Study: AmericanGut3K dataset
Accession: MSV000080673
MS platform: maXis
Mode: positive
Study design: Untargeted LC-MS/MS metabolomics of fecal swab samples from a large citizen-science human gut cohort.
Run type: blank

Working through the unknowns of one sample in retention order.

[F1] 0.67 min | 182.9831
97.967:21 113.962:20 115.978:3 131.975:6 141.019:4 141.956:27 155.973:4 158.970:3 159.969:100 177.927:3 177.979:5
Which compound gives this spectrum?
Reads as inorganic or metal-containing ion. (p = 0.80)

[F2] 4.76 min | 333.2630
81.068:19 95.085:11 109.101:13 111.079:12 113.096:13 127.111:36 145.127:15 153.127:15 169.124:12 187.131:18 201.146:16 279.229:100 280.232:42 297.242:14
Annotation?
Tentative composition C18H37O5+. This scan alone may not settle the call.

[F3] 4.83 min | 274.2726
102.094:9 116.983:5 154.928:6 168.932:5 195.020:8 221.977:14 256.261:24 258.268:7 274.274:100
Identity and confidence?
Tentative composition C16H36NO2+. This scan alone may not settle the call.

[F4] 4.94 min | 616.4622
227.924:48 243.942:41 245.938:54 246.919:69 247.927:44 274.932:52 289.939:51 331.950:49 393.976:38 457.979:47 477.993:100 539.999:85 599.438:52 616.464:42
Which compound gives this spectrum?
Tentative composition C30H66NO11+. This scan alone may not settle the call. Much of the strong signal is not assigned to this ion.

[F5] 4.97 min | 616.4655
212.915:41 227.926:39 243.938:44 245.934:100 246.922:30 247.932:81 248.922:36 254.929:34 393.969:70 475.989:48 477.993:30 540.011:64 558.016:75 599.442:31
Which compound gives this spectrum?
Tentative composition C30H66NO11+. This scan alone may not settle the call. Much of the strong signal is not assigned to this ion.

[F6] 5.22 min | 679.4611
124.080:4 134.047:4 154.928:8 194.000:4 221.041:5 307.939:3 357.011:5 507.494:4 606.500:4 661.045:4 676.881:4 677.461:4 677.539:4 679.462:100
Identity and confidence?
Tentative composition C33H68NaO12+. Another ion of the same compound would help confirm this.

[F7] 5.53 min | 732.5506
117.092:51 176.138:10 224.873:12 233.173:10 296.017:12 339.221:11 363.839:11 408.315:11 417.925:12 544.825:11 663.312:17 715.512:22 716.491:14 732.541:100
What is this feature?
Tentative composition C36H78NO13+. This scan alone may not settle the call.

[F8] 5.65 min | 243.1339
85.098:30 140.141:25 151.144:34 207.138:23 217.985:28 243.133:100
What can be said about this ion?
Tentative composition C14H20NaO2+. This scan alone may not settle the call.

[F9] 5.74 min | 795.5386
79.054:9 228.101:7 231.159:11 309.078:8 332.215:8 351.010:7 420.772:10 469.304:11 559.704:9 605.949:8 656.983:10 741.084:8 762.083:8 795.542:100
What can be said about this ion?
Tentative composition C39H80NaO14+. Another ion of the same compound would help confirm this.

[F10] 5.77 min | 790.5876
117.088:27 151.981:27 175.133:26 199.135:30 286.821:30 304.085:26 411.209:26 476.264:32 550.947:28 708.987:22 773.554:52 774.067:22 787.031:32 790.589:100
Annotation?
Tentative composition C39H84NO14+. This scan alone may not settle the call.

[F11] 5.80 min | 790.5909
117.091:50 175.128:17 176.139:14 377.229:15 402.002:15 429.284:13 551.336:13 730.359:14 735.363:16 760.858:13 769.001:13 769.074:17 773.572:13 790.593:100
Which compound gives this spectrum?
Tentative composition C39H84NO14+. This scan alone may not settle the call.

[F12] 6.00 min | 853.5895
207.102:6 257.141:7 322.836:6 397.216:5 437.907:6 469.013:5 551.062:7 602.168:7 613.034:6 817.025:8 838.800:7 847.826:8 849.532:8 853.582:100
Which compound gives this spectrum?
Tentative composition C42H86NaO15+. Another ion of the same compound would help confirm this.

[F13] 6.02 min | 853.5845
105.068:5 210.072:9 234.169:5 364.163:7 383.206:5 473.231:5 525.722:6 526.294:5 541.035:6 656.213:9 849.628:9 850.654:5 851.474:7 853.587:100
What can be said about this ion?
Tentative composition C42H86NaO15+. Another ion of the same compound would help confirm this.

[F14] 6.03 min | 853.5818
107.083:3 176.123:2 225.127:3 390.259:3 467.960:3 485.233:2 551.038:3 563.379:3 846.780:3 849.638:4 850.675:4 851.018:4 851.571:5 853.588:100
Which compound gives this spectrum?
Tentative composition C42H86NaO15+. Another ion of the same compound would help confirm this.

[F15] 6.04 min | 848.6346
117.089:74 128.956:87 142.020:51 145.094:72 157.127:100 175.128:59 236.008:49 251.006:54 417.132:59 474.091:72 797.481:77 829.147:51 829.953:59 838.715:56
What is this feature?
Tentative composition C42H90NO15+. This scan alone may not settle the call. Much of the strong signal is not assigned to this ion.

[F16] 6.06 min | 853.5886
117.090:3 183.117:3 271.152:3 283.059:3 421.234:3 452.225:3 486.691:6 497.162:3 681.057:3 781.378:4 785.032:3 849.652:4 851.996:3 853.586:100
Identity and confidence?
Tentative composition C42H86NaO15+. Another ion of the same compound would help confirm this.

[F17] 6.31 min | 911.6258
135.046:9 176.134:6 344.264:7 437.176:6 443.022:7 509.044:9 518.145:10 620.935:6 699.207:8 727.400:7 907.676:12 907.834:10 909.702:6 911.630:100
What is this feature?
Ion formula C45H92NaO16+; adduct and structure open. Another ion of the same compound would help confirm this.

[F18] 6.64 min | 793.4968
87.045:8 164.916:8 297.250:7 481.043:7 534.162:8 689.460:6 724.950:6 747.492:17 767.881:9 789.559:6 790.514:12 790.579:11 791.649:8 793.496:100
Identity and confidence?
Tentative composition C38H74NaO15+. Another ion of the same compound would help confirm this.

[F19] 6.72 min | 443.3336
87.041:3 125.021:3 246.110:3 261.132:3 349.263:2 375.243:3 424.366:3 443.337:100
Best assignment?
Tentative composition C23H48NaO6+. Another ion of the same compound would help confirm this.

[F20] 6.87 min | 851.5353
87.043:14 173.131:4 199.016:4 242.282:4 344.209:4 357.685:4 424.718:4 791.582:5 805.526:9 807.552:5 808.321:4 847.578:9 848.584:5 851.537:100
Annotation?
Neutral losses: CH2O2 to 805.526. Fragments with one fitting formula: 87.043 C4H7O2+. No confident formula. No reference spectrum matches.

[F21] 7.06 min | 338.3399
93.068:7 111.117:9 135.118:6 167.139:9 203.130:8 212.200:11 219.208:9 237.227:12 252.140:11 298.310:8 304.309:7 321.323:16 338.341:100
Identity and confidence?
Tentative composition C22H44NO+. This scan alone may not settle the call.

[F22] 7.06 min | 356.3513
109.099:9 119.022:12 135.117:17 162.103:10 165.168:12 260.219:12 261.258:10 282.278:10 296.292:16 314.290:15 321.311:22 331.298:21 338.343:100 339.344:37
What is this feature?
Ion formula C22H46NO2+; adduct and structure open.

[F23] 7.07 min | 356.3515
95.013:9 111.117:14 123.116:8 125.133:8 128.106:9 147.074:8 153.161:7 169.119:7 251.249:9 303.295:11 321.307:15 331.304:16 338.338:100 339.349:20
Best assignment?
Ion formula C22H46NO2+; adduct and structure open.

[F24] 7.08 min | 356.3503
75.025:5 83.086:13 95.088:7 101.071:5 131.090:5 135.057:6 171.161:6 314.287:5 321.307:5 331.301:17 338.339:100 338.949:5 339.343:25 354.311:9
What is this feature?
C22H46NO2+; most likely C22H45NO2 as [M+H]+. No structure assigned. (p = 0.82).
Annotated peaks: 83.086 C6H11+; 338.339 C22H44NO+ (loss of H2O)

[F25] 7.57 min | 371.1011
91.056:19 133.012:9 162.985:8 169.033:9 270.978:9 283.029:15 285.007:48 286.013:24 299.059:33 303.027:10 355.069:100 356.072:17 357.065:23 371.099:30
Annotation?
Reads as siloxane background ion. (p = 0.95)

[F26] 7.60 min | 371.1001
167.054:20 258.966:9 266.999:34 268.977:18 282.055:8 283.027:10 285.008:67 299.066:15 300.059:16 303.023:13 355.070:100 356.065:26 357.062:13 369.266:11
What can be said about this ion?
Reads as siloxane background ion. (p = 0.95)

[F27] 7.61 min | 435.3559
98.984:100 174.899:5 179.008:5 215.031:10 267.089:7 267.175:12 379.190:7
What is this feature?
Tentative composition C24H48N2NaO3+. This scan alone may not settle the call. (p = 0.70).
Possible structures for C24H48N2O3 [M+Na]+ (probability): 2-amino-6-(octadecanoylamino)hexanoic acid, CCCCCCCCCCCCCCCCCC(=O)NCCCCC(N)C(=O)O: 33%; not listed: 67%

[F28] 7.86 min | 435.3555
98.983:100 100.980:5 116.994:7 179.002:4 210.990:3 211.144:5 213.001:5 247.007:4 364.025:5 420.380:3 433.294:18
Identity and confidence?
[M+Na]+ of C24H48N2O3; a weak lead is 2-amino-6-(octadecanoylamino)hexanoic acid, CCCCCCCCCCCCCCCCCC(=O)NCCCCC(N)C(=O)O or something close to it. This scan alone may not settle the call. (p = 0.51).
Possible structures for C24H48N2O3 [M+Na]+ (probability): 2-amino-6-(octadecanoylamino)hexanoic acid, CCCCCCCCCCCCCCCCCC(=O)NCCCCC(N)C(=O)O: 51%; not listed: 49%

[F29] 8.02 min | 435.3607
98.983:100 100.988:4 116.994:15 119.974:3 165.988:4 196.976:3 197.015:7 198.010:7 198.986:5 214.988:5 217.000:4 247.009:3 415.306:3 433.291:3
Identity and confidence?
Ion formula C24H52O4P+; adduct and structure open. This scan alone may not settle the call. Much of the strong signal is not assigned to this ion.
